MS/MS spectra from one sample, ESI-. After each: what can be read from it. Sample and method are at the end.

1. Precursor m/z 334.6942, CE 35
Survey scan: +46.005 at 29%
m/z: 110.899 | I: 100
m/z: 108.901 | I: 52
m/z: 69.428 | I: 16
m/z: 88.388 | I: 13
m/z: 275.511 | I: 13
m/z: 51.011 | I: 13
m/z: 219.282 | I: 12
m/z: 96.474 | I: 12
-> Likely inorganic or metal-containing ion. A better scan would help confirm this. It comes off at 21.8 min.

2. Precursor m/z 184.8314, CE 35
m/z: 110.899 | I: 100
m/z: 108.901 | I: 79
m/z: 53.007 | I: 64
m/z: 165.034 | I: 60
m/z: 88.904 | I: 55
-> Likely inorganic or metal-containing ion. It comes off at 21.8 min.

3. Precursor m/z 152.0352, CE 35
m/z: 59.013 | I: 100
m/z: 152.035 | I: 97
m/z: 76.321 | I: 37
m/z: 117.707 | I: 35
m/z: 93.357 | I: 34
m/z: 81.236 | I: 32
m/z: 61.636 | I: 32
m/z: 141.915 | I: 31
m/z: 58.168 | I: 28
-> Ion formula C7H6NO3-; adduct and structure open. A better scan would help confirm this. Much of the strong signal is not assigned to this ion. It comes off at 21.8 min.

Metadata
Organism: Vibrio cholerae
Acquired on: Thermo Fusion Orbitrap
This injection: method: hilic neg; strain: N16961 background; material: bacterial cells; factor: mutanat; sample source: Bacterial origin
Project: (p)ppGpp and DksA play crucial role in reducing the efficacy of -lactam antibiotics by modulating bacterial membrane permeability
